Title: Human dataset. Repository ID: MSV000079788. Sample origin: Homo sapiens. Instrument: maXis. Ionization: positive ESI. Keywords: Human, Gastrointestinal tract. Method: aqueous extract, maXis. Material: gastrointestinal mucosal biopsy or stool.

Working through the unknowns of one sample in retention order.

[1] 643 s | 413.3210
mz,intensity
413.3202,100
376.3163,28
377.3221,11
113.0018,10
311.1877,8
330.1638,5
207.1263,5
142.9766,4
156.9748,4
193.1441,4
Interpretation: No formula scored well. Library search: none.

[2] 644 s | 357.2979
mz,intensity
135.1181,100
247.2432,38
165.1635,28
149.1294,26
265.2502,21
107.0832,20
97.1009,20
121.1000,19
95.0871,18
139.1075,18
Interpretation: Fragment formulas: 247.2432 C18H31+, 165.1635 C12H21+. Composition C21H41O4+; not identified further.

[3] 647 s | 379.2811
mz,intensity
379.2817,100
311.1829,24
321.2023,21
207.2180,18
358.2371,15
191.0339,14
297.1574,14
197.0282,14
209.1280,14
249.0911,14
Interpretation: Composition C21H40NaO4+; not identified further. This ion alone may not settle the call. Some main peaks are unassigned, so the spectrum may be mixed.

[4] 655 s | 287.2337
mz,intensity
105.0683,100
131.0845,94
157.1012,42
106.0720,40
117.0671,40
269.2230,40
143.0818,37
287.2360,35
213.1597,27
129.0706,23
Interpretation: Precursor loses H2O to 269.2230. Composition C20H31O+; not identified further. A better scan would help confirm this. Some main peaks are unassigned, so the spectrum may be mixed.

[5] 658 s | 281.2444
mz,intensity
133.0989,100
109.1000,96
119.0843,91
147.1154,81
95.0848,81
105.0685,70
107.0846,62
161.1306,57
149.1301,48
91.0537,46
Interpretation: Fragments: 119.0843 C9H11+, 109.1000 C8H13+. Composition C18H33O2+; not identified further.

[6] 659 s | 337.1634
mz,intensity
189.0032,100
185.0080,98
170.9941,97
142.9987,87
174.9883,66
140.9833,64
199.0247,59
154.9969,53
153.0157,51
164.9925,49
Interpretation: Reads as metal adduct ion.

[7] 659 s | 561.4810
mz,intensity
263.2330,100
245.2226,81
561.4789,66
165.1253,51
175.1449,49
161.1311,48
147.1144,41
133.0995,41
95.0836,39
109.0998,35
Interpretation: No formula scored well. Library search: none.

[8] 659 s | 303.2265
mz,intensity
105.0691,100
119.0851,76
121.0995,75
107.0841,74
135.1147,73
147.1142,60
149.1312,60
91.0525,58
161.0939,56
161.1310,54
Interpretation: Tentative composition C18H32NaO2+. This ion alone may not settle the call.

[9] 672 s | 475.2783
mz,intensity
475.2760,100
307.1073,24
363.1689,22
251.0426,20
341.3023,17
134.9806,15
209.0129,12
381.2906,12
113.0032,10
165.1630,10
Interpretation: Composition C22H45NaO7P+; not identified further. A better scan would help confirm this.

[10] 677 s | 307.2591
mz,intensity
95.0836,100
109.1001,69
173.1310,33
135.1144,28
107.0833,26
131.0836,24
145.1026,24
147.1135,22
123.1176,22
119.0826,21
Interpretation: No formula scored well. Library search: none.

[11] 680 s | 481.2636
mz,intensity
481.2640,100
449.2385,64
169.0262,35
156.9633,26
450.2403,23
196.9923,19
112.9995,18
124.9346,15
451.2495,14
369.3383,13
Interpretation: Precursor loses CH4O to 449.2385. No formula scored well. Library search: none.

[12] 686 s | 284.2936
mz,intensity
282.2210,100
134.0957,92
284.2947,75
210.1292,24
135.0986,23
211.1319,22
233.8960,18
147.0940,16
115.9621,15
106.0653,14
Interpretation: Tentative composition C18H38NO+. A better scan would help confirm this. Some main peaks are unassigned, so the spectrum may be mixed.

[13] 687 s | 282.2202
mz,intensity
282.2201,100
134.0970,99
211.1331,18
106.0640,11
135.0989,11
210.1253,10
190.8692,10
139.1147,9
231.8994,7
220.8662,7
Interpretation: Assigned ions: 134.0970 C9H12N+, 106.0640 C7H8N+. [M+H]+ of C20H27N; best candidate, uncertain: DBDPA, CC(C)(C)c1ccc(Nc2ccc(C(C)(C)C)cc2)cc1. Likely class: Benzene and substituted derivatives.
Ranked candidates for C20H27N [M+H]+: 53% DBDPA, CC(C)(C)c1ccc(Nc2ccc(C(C)(C)C)cc2)cc1; 15% N-phenyl-4-(2,4,4-trimethylpentan-2-yl)aniline, CC(C)(C)CC(C)(C)c1ccc(Nc2ccccc2)cc1; 32% something else

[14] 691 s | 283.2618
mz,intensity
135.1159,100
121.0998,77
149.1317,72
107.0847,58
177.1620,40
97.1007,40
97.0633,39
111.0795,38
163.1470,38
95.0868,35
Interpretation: Assigned ions: 135.1159 C10H15+, 121.0998 C9H13+. Likely formula C18H34O2 ([M+H]+, ion C18H35O2+).

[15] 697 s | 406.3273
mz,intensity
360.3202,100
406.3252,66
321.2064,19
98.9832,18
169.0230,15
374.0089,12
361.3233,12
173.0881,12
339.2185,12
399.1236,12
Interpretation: Precursor loses CH2O2 to 360.3202. Small ions: 169.0230 C6H5N2O4+. No formula scored well. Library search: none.
